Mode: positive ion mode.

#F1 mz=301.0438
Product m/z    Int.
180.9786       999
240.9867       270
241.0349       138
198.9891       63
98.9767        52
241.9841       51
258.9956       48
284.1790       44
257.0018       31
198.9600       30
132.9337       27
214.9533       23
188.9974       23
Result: Reads as inorganic or metal-containing ion. (p = 0.80). RT = 1104 s

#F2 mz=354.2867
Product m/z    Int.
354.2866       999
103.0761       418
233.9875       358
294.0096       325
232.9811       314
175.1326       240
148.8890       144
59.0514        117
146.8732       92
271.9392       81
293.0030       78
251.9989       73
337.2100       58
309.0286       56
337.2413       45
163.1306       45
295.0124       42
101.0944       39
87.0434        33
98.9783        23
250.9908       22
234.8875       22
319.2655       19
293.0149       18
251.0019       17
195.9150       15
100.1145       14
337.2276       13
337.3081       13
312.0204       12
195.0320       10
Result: C17H40NO6+; most likely C17H36O6 as [M+NH4]+. No structure assigned. RT = 1119 s

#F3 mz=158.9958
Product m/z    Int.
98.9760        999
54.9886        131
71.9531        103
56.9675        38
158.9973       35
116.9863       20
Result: Reads as inorganic or metal-containing ion. (p = 0.80). RT = 1112 s

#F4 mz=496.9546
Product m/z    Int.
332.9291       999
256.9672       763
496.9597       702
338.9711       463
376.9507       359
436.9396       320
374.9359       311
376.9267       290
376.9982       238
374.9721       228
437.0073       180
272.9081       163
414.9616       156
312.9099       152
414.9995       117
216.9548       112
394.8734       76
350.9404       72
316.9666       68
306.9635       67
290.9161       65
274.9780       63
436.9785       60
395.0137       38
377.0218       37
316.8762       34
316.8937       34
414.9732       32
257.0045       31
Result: Reads as inorganic or metal-containing ion. (p = 0.80). RT = 1105 s

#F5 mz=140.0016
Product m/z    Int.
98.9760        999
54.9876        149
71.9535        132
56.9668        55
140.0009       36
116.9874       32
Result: Reads as inorganic or metal-containing ion. (p = 0.80). RT = 1114 s

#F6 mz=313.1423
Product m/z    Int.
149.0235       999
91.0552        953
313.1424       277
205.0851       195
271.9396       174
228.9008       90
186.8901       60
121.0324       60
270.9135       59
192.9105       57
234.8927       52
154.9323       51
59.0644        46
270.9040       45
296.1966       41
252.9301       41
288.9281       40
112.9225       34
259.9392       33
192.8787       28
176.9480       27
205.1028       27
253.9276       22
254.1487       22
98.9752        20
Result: Formula candidates: C19H21O4+, score 0.43. By mass alone: 91.0552 C7H7+. Commonly read as 91.0552 (benzyl or tropylium), though other structures fit. RT = 1103 s

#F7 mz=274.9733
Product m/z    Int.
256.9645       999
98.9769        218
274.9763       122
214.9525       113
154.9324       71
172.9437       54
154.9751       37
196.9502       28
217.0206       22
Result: Reads as inorganic or metal-containing ion. (p = 0.80). RT = 1099 s

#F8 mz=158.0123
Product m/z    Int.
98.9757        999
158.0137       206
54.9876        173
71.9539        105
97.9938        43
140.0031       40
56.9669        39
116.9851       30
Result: Reads as inorganic or metal-containing ion. (p = 0.80). RT = 1114 s

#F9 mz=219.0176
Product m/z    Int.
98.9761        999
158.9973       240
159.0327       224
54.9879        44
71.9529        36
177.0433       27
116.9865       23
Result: Reads as metal adduct ion. (p = 0.66). RT = 1102 s

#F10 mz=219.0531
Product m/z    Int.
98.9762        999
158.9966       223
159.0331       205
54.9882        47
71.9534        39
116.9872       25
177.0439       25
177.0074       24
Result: Reads as metal adduct ion. (p = 0.60). RT = 1113 s

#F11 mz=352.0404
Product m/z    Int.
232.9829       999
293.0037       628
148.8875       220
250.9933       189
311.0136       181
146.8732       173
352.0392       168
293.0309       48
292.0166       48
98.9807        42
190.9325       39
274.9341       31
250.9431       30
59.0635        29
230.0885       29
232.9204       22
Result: No annotation. RT = 1100 s

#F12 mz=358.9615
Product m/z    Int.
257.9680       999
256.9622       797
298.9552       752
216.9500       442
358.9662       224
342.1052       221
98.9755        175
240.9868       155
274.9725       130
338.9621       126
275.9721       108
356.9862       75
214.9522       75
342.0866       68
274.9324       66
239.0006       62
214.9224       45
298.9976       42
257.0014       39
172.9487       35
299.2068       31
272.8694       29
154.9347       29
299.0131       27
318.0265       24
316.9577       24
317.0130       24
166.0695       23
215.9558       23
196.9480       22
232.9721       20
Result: Reads as inorganic or metal-containing ion. (p = 0.80). RT = 1100 s

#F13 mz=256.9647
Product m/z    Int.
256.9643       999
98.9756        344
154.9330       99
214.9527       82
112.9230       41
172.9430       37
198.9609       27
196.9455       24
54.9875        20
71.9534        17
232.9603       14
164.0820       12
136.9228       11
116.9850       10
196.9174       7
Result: Reads as inorganic or metal-containing ion. (p = 0.80). RT = 1115 s

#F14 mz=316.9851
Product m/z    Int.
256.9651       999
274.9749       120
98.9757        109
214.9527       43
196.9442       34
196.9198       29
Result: Reads as inorganic or metal-containing ion. (p = 0.80). RT = 1137 s

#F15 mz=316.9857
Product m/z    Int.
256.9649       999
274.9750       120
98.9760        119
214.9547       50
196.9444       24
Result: Reads as inorganic or metal-containing ion. (p = 0.80). RT = 1098 s

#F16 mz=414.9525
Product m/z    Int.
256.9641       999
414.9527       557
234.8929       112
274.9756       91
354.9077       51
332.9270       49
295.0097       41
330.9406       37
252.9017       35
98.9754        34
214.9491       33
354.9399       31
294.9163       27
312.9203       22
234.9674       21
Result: Reads as inorganic or metal-containing ion. (p = 0.80). RT = 1105 s

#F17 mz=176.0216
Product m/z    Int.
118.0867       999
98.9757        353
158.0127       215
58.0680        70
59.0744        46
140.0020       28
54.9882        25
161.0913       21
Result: Precursor loses H2O to 158.0127. RT = 1111 s

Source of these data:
Species: Homo sapiens
Clinical group: treatment-resistant depression
Treatment: electroconvulsive therapy
Material: blood plasma
Time: about 3 weeks, before tenth ECT
Method: QTOF positive mode
Dataset: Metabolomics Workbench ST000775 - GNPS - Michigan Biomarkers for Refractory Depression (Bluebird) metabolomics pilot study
